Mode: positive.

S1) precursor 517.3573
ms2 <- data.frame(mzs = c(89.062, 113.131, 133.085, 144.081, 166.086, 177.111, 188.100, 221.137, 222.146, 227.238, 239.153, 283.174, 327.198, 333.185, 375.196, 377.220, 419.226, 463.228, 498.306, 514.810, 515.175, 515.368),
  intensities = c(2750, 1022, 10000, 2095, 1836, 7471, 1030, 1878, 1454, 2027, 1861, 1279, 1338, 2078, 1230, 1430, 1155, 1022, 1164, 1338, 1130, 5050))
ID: Low-mass fragments fit 166.086 C9H12NO2+, 144.081 C10H10N+. Elutes at 437 s.

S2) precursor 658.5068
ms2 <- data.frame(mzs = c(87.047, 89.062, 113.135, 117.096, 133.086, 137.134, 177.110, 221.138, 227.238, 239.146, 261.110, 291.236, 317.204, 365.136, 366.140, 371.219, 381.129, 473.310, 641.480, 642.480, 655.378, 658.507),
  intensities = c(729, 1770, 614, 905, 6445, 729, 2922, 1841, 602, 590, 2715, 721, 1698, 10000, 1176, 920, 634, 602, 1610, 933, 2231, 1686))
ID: Mass differences fit NH3 to 641.480. Fragment formulas: 642.480 C32H68NO11+, 641.480 C33H69O11+, 221.138 C10H21O5+, 133.086 C6H13O3+. C33H72NO11+; most likely C33H68O11 as [M+NH4]+. No structure assigned. Elutes at 437 s.

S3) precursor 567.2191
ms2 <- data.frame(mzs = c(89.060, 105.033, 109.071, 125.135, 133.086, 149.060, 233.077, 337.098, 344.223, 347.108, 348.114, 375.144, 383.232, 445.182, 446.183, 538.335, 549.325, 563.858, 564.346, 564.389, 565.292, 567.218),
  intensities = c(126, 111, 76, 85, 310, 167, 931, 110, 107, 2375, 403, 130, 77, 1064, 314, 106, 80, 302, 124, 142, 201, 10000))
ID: Main product ions: 445.182 C22H30NaO8+, 347.108 C16H20NaO7+, 233.077 C11H14NaO4+, 133.086 C6H13O3+. C29H36NaO10+; most likely C29H36O10 as [M+Na]+. No structure assigned. Elutes at 439 s.

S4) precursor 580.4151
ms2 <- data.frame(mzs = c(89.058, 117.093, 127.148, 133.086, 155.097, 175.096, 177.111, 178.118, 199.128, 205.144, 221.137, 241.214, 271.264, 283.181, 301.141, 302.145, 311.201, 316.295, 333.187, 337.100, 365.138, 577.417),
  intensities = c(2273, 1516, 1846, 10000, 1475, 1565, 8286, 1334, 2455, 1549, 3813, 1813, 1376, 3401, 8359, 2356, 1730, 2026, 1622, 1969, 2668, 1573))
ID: Low-mass fragments fit 133.086 C6H13O3+, 127.148 C9H19+. Elutes at 439 s.

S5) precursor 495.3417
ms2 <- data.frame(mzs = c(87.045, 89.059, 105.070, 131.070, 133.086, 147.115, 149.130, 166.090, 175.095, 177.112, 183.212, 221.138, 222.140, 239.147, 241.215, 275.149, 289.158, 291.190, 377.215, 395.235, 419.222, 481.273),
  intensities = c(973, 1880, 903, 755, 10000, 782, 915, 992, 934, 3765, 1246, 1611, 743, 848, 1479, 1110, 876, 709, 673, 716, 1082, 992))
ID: Low-mass fragments fit 133.086 C6H13O3+, 105.070 C8H9+, 89.059 C4H9O2+. Candidate ion formulas, none certain: C27H47N2O6+ (score 0.30, explains 62%); C25H52O7P+ (score 0.24, explains 67%). Elutes at 439 s.

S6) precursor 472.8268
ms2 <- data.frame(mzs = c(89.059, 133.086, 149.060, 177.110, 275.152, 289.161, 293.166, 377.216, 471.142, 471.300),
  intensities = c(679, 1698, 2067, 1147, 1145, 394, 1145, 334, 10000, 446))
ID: Low-mass fragments fit 133.086 C6H13O3+, 89.059 C4H9O2+. Elutes at 440 s.

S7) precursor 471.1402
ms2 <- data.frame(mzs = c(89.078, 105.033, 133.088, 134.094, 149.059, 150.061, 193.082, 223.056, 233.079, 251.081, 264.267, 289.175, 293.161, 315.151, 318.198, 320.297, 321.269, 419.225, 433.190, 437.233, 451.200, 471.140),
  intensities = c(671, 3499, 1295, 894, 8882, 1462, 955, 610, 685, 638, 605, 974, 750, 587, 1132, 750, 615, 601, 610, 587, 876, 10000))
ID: C23H28KO8+; most likely C23H28O8 as [M+K]+. No structure assigned. This scan alone may not settle the call. Elutes at 441 s.

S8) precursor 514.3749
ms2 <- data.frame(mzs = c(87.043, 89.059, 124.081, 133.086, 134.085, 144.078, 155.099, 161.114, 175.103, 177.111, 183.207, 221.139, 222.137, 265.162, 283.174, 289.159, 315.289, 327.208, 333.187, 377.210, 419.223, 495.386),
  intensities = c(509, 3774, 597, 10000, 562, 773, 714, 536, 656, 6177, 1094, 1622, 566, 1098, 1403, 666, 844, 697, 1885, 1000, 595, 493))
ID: Low-mass fragments fit 133.086 C6H13O3+, 89.059 C4H9O2+. Elutes at 443 s.

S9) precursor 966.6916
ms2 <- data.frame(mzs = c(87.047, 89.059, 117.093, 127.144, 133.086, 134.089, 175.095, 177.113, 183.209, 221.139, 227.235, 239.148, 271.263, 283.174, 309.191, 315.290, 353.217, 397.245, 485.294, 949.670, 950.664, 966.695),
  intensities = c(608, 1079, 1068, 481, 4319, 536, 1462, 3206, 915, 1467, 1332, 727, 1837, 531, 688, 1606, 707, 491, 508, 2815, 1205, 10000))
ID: Fragment formulas: 315.290 C19H39O3+, 271.263 C17H35O2+, 175.095 C8H15O4+, 133.086 C6H13O3+. Tentative composition C47H100NO18+. Elutes at 443 s.

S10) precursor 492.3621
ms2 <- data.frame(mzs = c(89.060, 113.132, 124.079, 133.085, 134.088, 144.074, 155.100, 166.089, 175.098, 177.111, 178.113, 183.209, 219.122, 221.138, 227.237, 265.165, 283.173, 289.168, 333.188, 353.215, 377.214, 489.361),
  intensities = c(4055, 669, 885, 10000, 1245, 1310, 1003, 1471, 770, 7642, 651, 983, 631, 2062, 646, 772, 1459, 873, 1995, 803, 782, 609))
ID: Low-mass fragments fit 113.132 C8H17+, 89.060 C4H9O2+. Elutes at 444 s.

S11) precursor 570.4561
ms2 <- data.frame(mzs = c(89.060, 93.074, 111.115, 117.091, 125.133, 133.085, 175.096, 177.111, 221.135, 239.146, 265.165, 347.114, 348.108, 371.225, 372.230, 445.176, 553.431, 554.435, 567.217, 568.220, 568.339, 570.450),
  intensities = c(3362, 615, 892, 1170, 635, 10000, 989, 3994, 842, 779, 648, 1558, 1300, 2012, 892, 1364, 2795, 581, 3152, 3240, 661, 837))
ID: Mass differences fit NH3 to 553.431. [M+NH4]+ of C29H60O9; a weak lead is CCCCCCCCCCCCCOCCOCCOCCOCCOCCOCCOCCOCCO or something close to it. Class: Organooxygen compounds. Elutes at 444 s.
Possible structures for C29H60O9 [M+NH4]+ (probability): 0.41 CCCCCCCCCCCCCOCCOCCOCCOCCOCCOCCOCCOCCO; 0.05 CC(C)CCCCCCCCCCOCCOCCOCCOCCOCCOCCOCCOCCO; 0.54 not listed

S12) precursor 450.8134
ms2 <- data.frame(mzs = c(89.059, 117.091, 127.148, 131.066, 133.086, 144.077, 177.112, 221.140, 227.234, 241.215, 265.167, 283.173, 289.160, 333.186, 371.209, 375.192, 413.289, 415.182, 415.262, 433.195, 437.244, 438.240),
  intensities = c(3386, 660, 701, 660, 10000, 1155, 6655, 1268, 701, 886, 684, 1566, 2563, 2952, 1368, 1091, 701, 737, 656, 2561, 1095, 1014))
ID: Low-mass fragments fit 133.086 C6H13O3+, 127.148 C9H19+, 117.091 C6H13O2+, 89.059 C4H9O2+. Elutes at 446 s.

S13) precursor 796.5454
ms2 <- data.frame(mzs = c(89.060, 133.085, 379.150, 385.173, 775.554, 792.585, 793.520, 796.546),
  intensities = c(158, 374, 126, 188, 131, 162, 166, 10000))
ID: Tentative composition C44H79NO9P+. This scan alone may not settle the call. Elutes at 446 s.

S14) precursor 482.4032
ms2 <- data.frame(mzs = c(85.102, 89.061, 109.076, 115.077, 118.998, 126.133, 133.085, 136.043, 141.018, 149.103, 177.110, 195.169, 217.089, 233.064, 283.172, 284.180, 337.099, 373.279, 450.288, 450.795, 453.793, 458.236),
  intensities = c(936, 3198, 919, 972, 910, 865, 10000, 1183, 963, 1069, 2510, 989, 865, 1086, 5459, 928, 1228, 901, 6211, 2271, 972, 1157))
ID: Composition C25H56NO7+; not identified further. This scan alone may not settle the call. Some main peaks are unassigned, so the spectrum may be mixed. Elutes at 447 s.

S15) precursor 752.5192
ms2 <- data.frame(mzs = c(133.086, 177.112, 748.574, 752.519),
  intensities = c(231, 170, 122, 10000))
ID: Tentative composition C42H75NO8P+. This scan alone may not settle the call. Elutes at 447 s.

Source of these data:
Organism or sample type: Homo sapiens
Instrument: maXis
Study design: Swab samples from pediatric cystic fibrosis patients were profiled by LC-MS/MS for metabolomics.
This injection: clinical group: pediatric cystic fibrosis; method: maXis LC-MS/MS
Project: Pediatric CF samples
Keywords: Cystic fibrosis, pediatric
MassIVE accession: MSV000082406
